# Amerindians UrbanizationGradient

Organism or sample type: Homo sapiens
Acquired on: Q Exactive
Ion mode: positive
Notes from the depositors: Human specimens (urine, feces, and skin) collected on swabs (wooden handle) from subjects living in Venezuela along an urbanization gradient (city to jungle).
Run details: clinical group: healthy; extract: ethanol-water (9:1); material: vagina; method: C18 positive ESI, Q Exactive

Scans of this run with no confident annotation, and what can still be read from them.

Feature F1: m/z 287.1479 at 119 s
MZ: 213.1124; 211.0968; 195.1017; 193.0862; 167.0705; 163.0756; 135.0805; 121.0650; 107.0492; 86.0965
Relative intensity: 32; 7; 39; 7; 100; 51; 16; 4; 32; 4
assignment: C11H17O4+ (loss of C3H6O2); C11H15O4+ (loss of C3H8O2); C11H15O3+ (loss of C3H8O3); C11H13O3+ (loss of C3H10O3); C9H11O3+; -; C9H11O+; -; C7H7O+; -
Call: Likely formula C14H22O6 ([M+H]+, ion C14H23O6+).
Possible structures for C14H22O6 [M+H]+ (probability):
  14% COc1cc(CCCO)cc(OC)c1OC(CO)CO
  86% other

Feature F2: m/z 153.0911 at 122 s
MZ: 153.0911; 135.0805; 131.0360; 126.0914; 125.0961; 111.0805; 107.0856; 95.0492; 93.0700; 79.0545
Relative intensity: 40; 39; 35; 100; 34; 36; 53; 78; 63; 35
assignment: C9H13O2+ precursor; C9H11O+ (loss of H2O); -; -; -; C7H11O+ (loss of C2H2O); C8H11+ (loss of CH2O2); C6H7O+ (loss of C3H6O); C7H9+ (loss of C2H4O2); C6H7+ (loss of C3H6O2)
Call: Ion formula C9H13O2+; adduct and structure open.

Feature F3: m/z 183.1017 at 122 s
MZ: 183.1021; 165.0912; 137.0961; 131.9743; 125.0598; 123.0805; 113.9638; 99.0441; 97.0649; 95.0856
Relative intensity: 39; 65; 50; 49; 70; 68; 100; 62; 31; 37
assignment: C10H15O3+ precursor; C10H13O2+ (loss of H2O); C9H13O+ (loss of CH2O2); -; C7H9O2+ (loss of C3H6O); -; -; C5H7O2+ (loss of C5H8O); C6H9O+ (loss of C4H6O2); C7H11+ (loss of C3H4O3)
Call: Likely formula C10H14O3 ([M+H]+, ion C10H15O3+).

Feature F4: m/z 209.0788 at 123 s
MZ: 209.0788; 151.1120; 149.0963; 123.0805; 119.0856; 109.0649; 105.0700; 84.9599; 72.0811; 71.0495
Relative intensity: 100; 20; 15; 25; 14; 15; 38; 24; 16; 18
assignment: C9H14NaO4+ precursor; -; -; -; -; C7H9O+; C8H9+; -; -; C4H7O+
Call: Ion formula probably C9H14NaO4+.

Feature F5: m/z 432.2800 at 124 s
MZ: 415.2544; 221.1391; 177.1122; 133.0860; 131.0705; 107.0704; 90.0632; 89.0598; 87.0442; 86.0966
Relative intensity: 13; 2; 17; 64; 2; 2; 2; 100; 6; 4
assignment: C18H39O10+ (loss of NH3); -; C8H17O4+ (piece *CCOCCOCCOCCO); -; -; -; -; C4H9O2+ (piece *CCOCCO); C4H7O2+; -
Call: [M+NH4]+ of C18H38O10, probably Nonaethylene glycol, OCCOCCOCCOCCOCCOCCOCCOCCOCCO. Class: Organooxygen compounds.
Possible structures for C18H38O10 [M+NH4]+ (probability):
  88% Nonaethylene glycol, OCCOCCOCCOCCOCCOCCOCCOCCOCCO
  12% other

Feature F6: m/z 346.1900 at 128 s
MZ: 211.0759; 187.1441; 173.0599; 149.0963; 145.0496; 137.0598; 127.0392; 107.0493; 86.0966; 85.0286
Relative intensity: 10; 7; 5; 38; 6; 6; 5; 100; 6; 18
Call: Small ions: 86.0966 C5H12N+, 85.0286 C4H5O2+.

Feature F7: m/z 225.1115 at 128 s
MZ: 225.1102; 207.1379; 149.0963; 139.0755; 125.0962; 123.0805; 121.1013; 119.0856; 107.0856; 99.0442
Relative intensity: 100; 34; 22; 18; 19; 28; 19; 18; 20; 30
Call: Small ions: 119.0856 C9H11+, 107.0856 C8H11+.

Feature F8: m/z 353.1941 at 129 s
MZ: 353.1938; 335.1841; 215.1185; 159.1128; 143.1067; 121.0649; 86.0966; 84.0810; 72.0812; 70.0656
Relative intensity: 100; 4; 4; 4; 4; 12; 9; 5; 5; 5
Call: Precursor loses H2O to 335.1841. Small ions: 86.0966 C5H12N+, 84.0810 C5H10N+, 72.0812 C4H10N+, 70.0656 C4H8N+. Commonly read as 84.0810 (lysine or pipecolate immonium), 70.0656 (proline immonium), though other structures fit.

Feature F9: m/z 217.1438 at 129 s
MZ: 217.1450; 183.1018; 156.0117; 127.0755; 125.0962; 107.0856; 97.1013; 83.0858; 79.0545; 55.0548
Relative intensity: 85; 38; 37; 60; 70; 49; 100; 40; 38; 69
assignment: C11H21O4+ precursor; C10H15O3+ (loss of CH6O); -; C7H11O2+ (loss of C4H10O2); -; C8H11+; C7H13+; C6H11+; C6H7+; C4H7+
Call: Tentatively the lipid MG 8:1 (C11H20O4, [M+H]+).

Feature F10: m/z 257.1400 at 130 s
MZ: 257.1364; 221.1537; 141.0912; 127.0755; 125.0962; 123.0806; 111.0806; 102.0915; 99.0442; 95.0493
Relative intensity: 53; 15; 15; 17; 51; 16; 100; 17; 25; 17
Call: Ranked ion formulas (unconfirmed): C14H17N4O+ (64% of fragment height).

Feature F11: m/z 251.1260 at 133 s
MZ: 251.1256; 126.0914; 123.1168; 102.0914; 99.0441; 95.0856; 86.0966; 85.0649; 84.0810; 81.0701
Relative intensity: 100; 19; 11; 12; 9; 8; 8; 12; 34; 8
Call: Small ions: 123.1168 C9H15+, 95.0856 C7H11+, 86.0966 C5H12N+, 84.0810 C5H10N+, 81.0701 C6H9+. Commonly read as 86.0966 (leucine or isoleucine immonium), 84.0810 (lysine or pipecolate immonium), though other structures fit.

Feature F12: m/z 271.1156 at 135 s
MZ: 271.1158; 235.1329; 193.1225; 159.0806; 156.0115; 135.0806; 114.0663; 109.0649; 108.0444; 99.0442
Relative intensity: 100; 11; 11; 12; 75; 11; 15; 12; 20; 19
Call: Ion formula probably C11H20NaO6+. This ion alone may not settle the call.

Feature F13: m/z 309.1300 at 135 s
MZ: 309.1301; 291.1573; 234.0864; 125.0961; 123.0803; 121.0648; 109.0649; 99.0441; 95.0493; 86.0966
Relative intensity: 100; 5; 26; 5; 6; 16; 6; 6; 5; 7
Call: Small ions: 86.0966 C5H12N+. Commonly read as 86.0966 (leucine or isoleucine immonium), though other structures fit.

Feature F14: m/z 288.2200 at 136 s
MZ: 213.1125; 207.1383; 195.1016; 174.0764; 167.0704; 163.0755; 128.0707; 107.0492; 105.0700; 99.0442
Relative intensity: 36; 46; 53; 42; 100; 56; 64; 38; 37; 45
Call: No annotation.

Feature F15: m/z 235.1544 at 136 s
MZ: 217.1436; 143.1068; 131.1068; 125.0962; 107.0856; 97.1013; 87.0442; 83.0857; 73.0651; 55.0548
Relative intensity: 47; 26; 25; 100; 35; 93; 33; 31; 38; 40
assignment: C11H21O4+ (loss of H2O); C8H15O2+ (loss of C3H8O3); C7H15O2+; -; C8H11+; C7H13+; C4H7O2+; C6H11+; C4H9O+; C4H7+
Call: Tentatively the lipid MG 8:0;O (C11H22O5, [M+H]+).

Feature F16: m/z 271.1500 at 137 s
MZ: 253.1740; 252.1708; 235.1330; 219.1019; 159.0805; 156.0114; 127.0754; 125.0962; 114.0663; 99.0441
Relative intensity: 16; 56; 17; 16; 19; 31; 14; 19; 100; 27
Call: Unassigned.

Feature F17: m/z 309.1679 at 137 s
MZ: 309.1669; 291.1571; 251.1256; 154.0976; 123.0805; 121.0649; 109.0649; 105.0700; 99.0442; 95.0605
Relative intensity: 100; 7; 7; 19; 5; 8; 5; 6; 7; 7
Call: Precursor loses H2O to 291.1571. Small ions: 105.0700 C8H9+, 99.0442 C5H7O2+, 95.0605 C5H7N2+. Ranked ion formulas (unconfirmed): C13H21N6O3+ (100% of fragment height).

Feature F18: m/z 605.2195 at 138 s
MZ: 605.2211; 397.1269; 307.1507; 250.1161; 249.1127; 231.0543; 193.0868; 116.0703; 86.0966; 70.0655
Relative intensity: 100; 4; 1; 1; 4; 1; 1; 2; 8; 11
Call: Small ions: 116.0703 C5H10NO2+, 86.0966 C5H12N+, 70.0655 C4H8N+. Commonly read as 70.0655 (proline immonium), though other structures fit. Ranked ion formulas (unconfirmed): C25H37N2O15+ (97% of fragment height).

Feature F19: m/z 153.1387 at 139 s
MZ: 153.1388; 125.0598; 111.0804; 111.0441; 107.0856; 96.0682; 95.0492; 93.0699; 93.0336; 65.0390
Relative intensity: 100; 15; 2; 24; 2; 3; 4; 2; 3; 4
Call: Ion formula probably C9H17N2+. This ion alone may not settle the call.

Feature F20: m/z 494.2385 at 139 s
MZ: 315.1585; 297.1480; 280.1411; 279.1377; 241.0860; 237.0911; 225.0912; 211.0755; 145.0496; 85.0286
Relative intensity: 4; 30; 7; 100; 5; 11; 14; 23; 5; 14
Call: Likely formula C25H32O9 ([M+NH4]+, ion C25H36NO9+). Much of the strong signal is not assigned to this ion.

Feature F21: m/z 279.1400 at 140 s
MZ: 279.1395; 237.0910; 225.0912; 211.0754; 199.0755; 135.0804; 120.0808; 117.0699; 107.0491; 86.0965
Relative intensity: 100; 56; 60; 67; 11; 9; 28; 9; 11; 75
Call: Small ions: 117.0699 C9H9+.

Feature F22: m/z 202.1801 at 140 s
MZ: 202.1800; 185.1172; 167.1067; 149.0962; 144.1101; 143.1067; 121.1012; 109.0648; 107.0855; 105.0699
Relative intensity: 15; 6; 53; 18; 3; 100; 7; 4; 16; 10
assignment: C11H24NO2+ precursor; -; -; -; -; C8H15O2+ (piece *CCOC(=O)CCCCC); -; C7H9O+ (loss of C4H15NO); C8H11+ (loss of C3H13NO2); C8H9+ (loss of C3H15NO2)
Call: [M]+ of C11H24NO2, probably Hexanoylcholine, CCCCCC(=O)OCC[N+](C)(C)C.
Possible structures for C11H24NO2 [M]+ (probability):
  72% Hexanoylcholine, CCCCCC(=O)OCC[N+](C)(C)C
  28% other

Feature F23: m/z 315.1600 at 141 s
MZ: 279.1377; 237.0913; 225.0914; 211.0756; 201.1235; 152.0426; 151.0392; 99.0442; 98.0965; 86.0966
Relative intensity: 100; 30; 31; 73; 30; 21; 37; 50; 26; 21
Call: Small ions: 98.0965 C6H12N+, 86.0966 C5H12N+. Commonly read as 86.0966 (leucine or isoleucine immonium), though other structures fit.

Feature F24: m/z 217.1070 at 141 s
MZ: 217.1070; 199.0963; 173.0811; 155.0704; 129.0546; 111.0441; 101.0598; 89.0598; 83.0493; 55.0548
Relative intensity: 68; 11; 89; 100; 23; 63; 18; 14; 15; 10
assignment: C10H17O5+ precursor; C10H15O4+ (loss of H2O); C8H13O4+ (loss of C2H4O); C8H11O3+ (loss of C2H6O2); C6H9O3+ (loss of C4H8O2); C6H7O2+; C5H9O2+; C4H9O2+; C5H7O+; C4H7+
Call: [M+H]+ of C10H16O5; best candidate, uncertain: Lactone G (AA-DEG), O=C1CCCCC(=O)OCCOCCO1.
Possible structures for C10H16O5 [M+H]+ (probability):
  60% Lactone G (AA-DEG), O=C1CCCCC(=O)OCCOCCO1
  40% other

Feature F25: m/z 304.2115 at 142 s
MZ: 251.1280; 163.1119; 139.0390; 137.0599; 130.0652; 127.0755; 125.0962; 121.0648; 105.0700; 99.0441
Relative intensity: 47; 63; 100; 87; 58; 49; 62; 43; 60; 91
assignment: -; C11H15O+; C7H7O3+; C8H9O2+; C9H8N+; C7H11O2+; -; C8H9O+; C8H9+; C5H7O2+
Call: Tentatively the lipid CAR 8:0;O (C15H29NO5, [M+H]+). This scan alone may not settle the call.

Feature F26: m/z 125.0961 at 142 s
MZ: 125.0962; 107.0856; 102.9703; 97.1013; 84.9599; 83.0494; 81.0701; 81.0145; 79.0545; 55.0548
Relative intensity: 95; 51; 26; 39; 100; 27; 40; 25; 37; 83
assignment: -; C8H11+ (loss of H2O); -; C7H13+ (loss of CO); -; C5H7O+ (loss of C3H6); C6H9+ (loss of C2H4O); -; C6H7+ (loss of C2H6O); C4H7+ (loss of C4H6O)
Call: Ion formula C8H13O+; adduct and structure open. Possibly formed in the source.

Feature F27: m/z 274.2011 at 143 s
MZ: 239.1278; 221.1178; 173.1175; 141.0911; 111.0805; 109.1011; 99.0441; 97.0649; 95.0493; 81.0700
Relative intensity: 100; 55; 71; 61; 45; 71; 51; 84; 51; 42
assignment: -; -; C9H17O3+; C8H13O2+; C7H11O+; C8H13+; C5H7O2+; C6H9O+; C6H7O+; C6H9+
Call: Ion formula C14H28NO4+; adduct and structure open.

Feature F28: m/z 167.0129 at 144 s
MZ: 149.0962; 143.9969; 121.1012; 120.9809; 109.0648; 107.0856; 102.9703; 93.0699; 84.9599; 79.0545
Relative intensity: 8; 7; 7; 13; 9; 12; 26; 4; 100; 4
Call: Likely inorganic or metal-containing ion.

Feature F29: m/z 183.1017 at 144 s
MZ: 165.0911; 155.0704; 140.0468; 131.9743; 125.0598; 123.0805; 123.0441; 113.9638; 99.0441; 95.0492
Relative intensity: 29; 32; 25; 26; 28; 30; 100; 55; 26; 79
assignment: C10H13O2+ (loss of H2O); C8H11O3+ (loss of C2H4); C7H8O3+•; -; C7H9O2+ (loss of C3H6O); -; C7H7O2+ (loss of C3H8O); -; C5H7O2+ (loss of C5H8O); C6H7O+ (loss of C4H8O2)
Call: Likely formula C10H14O3 ([M+H]+, ion C10H15O3+).

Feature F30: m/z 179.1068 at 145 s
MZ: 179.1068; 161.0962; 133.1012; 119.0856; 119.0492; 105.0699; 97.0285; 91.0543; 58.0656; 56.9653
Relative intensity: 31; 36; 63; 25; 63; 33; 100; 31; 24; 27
assignment: C11H15O2+ precursor; C11H13O+ (loss of H2O); -; C9H11+ (loss of C2H4O2); C8H7O+ (loss of C3H8O); C8H9+ (loss of C3H6O2); C5H5O2+ (loss of C6H10); C7H7+ (loss of C4H8O2); -; -
Call: Likely formula C11H14O2 ([M+H]+, ion C11H15O2+).

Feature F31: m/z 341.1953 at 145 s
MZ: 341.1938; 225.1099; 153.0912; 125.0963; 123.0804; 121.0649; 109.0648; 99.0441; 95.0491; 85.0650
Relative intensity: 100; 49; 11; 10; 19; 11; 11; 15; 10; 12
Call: Small ions: 85.0650 C5H9O+.

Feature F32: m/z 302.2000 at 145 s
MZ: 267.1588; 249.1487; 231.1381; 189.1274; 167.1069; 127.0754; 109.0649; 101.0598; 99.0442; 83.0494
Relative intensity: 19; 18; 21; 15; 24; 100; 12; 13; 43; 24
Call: Small ions: 83.0494 C5H7O+.

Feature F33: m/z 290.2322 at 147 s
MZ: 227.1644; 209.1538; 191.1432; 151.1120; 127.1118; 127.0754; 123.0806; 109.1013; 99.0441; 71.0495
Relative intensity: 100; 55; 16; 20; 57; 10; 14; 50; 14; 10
assignment: C13H23O3+ (loss of C2H9NO); C13H21O2+ (loss of C2H11NO2); C13H19O+ (loss of C2H13NO3); C10H15O+; C8H15O+; C7H11O2+; -; C8H13+; C5H7O2+; C4H7O+
Call: Likely formula C15H28O4 ([M+NH4]+, ion C15H32NO4+).

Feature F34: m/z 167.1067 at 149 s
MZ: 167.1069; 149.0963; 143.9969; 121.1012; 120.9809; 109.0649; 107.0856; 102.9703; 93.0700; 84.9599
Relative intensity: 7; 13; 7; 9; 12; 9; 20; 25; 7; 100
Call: Likely formula C10H14O2 ([M+H]+, ion C10H15O2+). Much of the strong signal is not assigned to this ion.
